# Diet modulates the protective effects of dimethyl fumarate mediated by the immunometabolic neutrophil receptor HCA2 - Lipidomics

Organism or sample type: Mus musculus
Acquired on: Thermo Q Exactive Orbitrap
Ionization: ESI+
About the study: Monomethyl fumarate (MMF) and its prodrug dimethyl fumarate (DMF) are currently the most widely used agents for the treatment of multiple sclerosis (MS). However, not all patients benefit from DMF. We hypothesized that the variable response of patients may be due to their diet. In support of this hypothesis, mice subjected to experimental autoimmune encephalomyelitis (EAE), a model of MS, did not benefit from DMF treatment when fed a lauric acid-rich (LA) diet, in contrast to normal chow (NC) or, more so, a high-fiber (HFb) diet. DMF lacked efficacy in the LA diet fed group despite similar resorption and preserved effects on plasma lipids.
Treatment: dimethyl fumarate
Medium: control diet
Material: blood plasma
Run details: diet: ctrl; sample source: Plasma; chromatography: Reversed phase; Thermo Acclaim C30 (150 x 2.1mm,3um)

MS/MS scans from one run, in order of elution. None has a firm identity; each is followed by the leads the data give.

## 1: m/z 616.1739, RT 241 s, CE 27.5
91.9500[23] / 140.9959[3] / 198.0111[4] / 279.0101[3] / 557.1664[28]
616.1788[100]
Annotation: Ranked ion formulas (unconfirmed): C33H31FN3O4S2+ (score 0.28, explains 100%).

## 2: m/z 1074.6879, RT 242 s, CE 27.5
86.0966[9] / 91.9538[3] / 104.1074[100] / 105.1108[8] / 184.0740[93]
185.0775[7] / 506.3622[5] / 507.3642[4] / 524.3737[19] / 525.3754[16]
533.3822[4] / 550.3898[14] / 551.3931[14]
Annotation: Small ions: 104.1074 C5H14NO+, 86.0966 C5H12N+. Possible markers: 104.1074 (choline). The spectrum may be mixed.

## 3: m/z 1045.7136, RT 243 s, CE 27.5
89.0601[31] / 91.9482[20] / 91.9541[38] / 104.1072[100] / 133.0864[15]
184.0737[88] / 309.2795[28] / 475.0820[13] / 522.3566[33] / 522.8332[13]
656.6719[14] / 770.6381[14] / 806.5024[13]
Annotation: Small ions: 104.1072 C5H14NO+, 89.0601 C4H9O2+. Possible markers: 104.1072 (choline), 89.0601 (polyethylene glycol unit).

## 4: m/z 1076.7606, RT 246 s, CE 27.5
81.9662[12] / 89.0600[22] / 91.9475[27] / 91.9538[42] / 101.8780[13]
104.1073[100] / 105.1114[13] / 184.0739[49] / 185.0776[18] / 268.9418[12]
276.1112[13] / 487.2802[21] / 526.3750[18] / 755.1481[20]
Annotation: Small ions: 104.1073 C5H14NO+, 89.0600 C4H9O2+. Possible markers: 104.1073 (choline), 89.0600 (polyethylene glycol unit).

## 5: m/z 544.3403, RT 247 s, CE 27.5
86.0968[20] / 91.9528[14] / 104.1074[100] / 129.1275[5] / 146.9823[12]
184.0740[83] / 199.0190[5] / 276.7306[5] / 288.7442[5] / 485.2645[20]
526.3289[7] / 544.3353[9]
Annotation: Ion C26H52NNaO7P+, likely [M+Na]+ of C26H52NO7P; structure open. Estimated probability 0.77.
Peak assignments: m/z 86.0968 C5H12N+ | m/z 104.1074 C5H14NO+ | m/z 129.1275 C8H17O+ | m/z 146.9823 C2H5NaO4P+ | m/z 485.2645 C23H43NaO7P+ loss of C3H9N | m/z 526.3289 C26H50NNaO6P+ loss of H2O | m/z 544.3353 C26H52NNaO7P+ (precursor)

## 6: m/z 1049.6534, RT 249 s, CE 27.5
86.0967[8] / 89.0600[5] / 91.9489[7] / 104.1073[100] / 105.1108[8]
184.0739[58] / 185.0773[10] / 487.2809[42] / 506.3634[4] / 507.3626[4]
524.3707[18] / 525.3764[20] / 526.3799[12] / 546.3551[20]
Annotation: Small ions: 104.1073 C5H14NO+, 86.0967 C5H12N+. Possible markers: 104.1073 (choline). The spectrum may be mixed.

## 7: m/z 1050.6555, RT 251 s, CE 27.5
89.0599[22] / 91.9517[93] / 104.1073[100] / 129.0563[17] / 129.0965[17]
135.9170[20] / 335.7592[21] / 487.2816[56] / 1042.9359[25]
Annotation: Small ions: 104.1073 C5H14NO+, 89.0599 C4H9O2+. Possible markers: 104.1073 (choline), 89.0599 (polyethylene glycol unit).

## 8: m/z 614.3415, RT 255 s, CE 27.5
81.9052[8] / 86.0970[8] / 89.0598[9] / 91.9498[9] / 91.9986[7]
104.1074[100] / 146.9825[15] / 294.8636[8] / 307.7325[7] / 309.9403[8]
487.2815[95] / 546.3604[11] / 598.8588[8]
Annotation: Small ions: 104.1074 C5H14NO+, 89.0598 C4H9O2+, 86.0970 C5H12N+. Possible markers: 104.1074 (choline).

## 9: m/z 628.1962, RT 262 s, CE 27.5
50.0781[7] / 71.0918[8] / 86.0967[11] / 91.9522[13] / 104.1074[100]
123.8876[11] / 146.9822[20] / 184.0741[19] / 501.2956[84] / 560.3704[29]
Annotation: Small ions: 104.1074 C5H14NO+, 86.0967 C5H12N+. Possible markers: 104.1074 (choline).

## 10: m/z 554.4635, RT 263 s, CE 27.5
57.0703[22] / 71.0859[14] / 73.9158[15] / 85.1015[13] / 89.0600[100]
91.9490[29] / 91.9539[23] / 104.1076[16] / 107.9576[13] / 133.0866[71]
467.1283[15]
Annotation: Tentatively CCCCCCCCCCCCCCCOCCOCCOCCOCCOCCOCCOCCO or a related isomer (C29H60O8, [M+NH4]+). Estimated probability 0.52.
Candidates for C29H60O8 [M+NH4]+, with the chance of each: CCCCCCCCCCCCCCCOCCOCCOCCOCCOCCOCCOCCO (52%) | CC(C)CCCC(C)CCCC(C)CCOCCOCCOCCOCCOCCOCCOCCO (4%) | none of these (44%)
Peak assignments: m/z 57.0703 C4H9+ | m/z 71.0859 C5H11+ | m/z 85.1015 C6H13+

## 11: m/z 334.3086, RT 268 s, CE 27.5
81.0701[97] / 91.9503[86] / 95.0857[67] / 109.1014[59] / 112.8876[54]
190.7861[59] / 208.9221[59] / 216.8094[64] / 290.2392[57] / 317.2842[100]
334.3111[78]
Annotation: Best ion formula, uncertain: C22H40NO+. A better scan would help confirm this.

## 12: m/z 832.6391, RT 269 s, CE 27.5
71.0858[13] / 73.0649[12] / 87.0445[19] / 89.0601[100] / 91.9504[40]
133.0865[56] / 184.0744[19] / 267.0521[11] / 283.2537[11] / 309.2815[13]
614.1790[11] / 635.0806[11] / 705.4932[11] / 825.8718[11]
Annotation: Small ions: 89.0601 C4H9O2+, 87.0445 C4H7O2+, 71.0858 C5H11+. Possible markers: 89.0601 (polyethylene glycol unit).

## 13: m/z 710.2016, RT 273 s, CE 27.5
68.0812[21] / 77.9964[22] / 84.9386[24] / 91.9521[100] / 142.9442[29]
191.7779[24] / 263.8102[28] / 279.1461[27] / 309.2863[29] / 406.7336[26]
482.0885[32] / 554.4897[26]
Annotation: Likely siloxane background ion. A better scan would help confirm this. Estimated probability 0.93.

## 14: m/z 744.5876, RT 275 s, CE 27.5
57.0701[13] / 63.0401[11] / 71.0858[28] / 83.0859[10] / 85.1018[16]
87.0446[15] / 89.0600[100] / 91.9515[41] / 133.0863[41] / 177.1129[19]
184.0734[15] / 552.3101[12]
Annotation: Tentatively CCCCCCCCCCCCCCCCOCCOCCOCCOCCOCCOCCOCCOCCOCCOCCOCCO or a related isomer (C38H78O12, [M+NH4]+). Estimated probability 0.61.
Candidates for C38H78O12 [M+NH4]+, with the chance of each: CCCCCCCCCCCCCCCCOCCOCCOCCOCCOCCOCCOCCOCCOCCOCCOCCO (61%) | none of these (39%)
Peak assignments: m/z 57.0701 C4H9+ | m/z 71.0858 C5H11+ | m/z 83.0859 C6H11+ | m/z 85.1018 C6H13+ | m/z 87.0446 C4H7O2+ | m/z 89.0600 C4H9O2+ | m/z 133.0863 C6H13O3+ | m/z 177.1129 C8H17O4+ | m/z 184.0734 C9H12O4+•

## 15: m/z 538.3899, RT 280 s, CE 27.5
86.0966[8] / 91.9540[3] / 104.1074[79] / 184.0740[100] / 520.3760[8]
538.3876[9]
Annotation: Tentatively the lipid LPC 19:0 (C27H56NO7P, [M+H]+). Estimated probability 0.56.
Peak assignments: m/z 86.0966 C5H12N+ | m/z 104.1074 C5H14NO+ | m/z 184.0740 C5H15NO4P+ | m/z 520.3760 C27H55NO6P+ loss of H2O | m/z 538.3876 C27H57NO7P+ (precursor)

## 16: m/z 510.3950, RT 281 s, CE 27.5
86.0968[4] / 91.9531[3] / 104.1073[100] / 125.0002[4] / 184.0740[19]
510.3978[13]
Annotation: Probably LPC O-18:0, C26H56NO6P, as [M+H]+. Estimated probability 0.75.
Peak assignments: m/z 86.0968 C5H12N+ | m/z 104.1073 C5H14NO+ | m/z 125.0002 C2H6O4P+ | m/z 184.0740 C5H15NO4P+ | m/z 510.3978 C26H57NO6P+ (precursor)

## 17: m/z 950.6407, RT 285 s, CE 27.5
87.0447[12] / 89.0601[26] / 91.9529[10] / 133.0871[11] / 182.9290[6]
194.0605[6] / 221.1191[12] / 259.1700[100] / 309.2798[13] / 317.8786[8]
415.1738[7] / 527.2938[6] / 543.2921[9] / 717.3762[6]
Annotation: Small ions: 133.0871 C6H13O3+, 89.0601 C4H9O2+, 87.0447 C4H7O2+. Possible markers: 89.0601 (polyethylene glycol unit).

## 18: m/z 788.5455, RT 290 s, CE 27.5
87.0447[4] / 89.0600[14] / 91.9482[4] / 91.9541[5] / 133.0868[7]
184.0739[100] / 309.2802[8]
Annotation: Probably PS 36:2, C42H78NO10P, as [M+H]+. Estimated probability 0.84.
Peak assignments: m/z 184.0739 C5H15NO4P+ | m/z 309.2802 C20H37O2+

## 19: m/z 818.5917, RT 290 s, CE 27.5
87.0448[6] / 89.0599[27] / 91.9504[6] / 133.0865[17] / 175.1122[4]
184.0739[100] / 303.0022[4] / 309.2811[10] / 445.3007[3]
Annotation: Probably PC 36:2;O2, C44H84NO10P, as [M+H]+. Estimated probability 0.75.
Peak assignments: m/z 87.0448 C4H7O2+ | m/z 184.0739 C5H15NO4P+ | m/z 309.2811 C20H37O2+

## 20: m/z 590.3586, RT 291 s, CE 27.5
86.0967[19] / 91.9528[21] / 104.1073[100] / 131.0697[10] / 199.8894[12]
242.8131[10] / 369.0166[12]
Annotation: Probably PC O-20:0, C28H58NO7P, as [M+K]+. Another ion of the same compound would help confirm this. Estimated probability 0.74.
Peak assignments: m/z 86.0967 C5H12N+ | m/z 104.1073 C5H14NO+ | m/z 131.0697 C6H11O3+

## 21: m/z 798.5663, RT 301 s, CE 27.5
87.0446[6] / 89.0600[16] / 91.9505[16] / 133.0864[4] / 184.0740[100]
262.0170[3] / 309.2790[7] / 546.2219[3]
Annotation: Ion C44H81NO9P+, likely [M+H]+ of C44H80NO9P; structure open. Estimated probability 0.72.
Peak assignments: m/z 87.0446 C4H7O2+ | m/z 184.0740 C5H15NO4P+ | m/z 309.2790 C20H37O2+

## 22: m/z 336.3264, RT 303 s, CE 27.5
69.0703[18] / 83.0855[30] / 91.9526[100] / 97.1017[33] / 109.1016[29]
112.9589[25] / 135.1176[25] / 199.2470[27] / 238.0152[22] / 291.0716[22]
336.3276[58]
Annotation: Composition C22H42NO+; not identified further. A better scan would help confirm this. Some main peaks are unassigned, so the spectrum may be mixed.

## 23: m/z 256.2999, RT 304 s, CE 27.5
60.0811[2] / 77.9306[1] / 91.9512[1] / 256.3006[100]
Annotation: Composition C17H38N+; not identified further.

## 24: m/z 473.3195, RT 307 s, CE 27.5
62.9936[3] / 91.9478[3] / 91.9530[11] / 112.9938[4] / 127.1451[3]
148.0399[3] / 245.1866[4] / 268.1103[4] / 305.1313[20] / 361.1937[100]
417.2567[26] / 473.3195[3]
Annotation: Best ion formula, uncertain: C29H46O3P+. Estimated probability 0.72.
Candidates for C29H45O3P [M+H]+, with the chance of each: CC(C)(C)c1ccc(OP(C)(=O)Oc2ccc(C(C)(C)C)cc2C(C)(C)C)c(C(C)(C)C)c1 (30%) | bis(2,4-ditert-butylphenyl) methyl phosphite, COP(Oc1ccc(C(C)(C)C)cc1C(C)(C)C)Oc1ccc(C(C)(C)C)cc1C(C)(C)C (11%) | Cc1cc(C(C)(C)C)c(OP(O)Oc2ccc(C(C)(C)C)cc2C(C)(C)C)c(C(C)(C)C)c1 (4%) | Cc1cc(C(C)(C)C)cc(C(C)(C)C)c1OP(O)Oc1ccc(C(C)(C)C)cc1C(C)(C)C (3%) | none of these (52%)
Peak assignments: m/z 305.1313 C17H22O3P+ | m/z 361.1937 C21H30O3P+ | m/z 417.2567 C25H38O3P+ loss of C4H8 | m/z 473.3195 C29H46O3P+ (precursor)

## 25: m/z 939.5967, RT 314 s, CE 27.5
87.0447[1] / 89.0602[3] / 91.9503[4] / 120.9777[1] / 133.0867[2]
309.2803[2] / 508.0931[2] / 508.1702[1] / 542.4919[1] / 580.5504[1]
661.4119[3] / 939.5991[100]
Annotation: Best ion formula, uncertain: C56H84NaO10+. Estimated probability 0.75.
Peak assignments: m/z 87.0447 C4H7O2+ | m/z 120.9777 C2HO6+ | m/z 309.2803 C20H37O2+ | m/z 939.5991 C56H84NaO10+ (precursor)

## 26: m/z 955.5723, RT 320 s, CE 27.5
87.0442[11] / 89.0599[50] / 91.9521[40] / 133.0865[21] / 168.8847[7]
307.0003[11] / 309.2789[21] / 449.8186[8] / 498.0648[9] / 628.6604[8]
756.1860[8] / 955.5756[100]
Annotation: [M+K]+ of C56H84O10; best candidate, uncertain: CC(C)(C)c1cc(CCC(=O)OCC(CO)(COC(=O)CCc2cc(C(C)(C)C)c(O)c(C(C)(C)C)c2)COC(=O)CCc2cc(C(C)(C)C)c(O)c(C(C)(C)C)c2)cc(C(C)(C)C)c1O. Another ion of the same compound would help confirm this. Estimated probability 0.63.
Peak assignments: m/z 87.0442 C4H7O2+ | m/z 307.0003 C15H8KO5+ | m/z 309.2789 C20H37O2+ | m/z 955.5756 C56H84KO10+ (precursor)

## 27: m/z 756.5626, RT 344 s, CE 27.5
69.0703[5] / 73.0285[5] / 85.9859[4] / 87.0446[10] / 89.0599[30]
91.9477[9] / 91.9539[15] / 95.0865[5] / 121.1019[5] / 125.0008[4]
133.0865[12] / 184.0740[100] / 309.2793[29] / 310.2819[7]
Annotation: Small ions: 89.0599 C4H9O2+, 87.0446 C4H7O2+. Possible markers: 89.0599 (polyethylene glycol unit).

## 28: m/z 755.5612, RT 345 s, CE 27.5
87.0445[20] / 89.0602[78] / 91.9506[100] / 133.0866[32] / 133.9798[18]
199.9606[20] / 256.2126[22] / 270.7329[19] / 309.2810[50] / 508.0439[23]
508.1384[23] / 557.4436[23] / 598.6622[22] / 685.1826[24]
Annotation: Small ions: 89.0602 C4H9O2+, 87.0445 C4H7O2+. Possible markers: 89.0602 (polyethylene glycol unit).

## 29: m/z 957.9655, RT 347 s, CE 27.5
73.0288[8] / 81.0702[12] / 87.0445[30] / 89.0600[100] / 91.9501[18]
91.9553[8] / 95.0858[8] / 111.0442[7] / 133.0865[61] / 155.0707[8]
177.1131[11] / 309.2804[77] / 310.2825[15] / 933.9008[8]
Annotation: Small ions: 95.0858 C7H11+, 89.0600 C4H9O2+, 87.0445 C4H7O2+, 81.0702 C6H9+, 73.0288 C3H5O2+. Possible markers: 89.0600 (polyethylene glycol unit). The spectrum may be mixed.
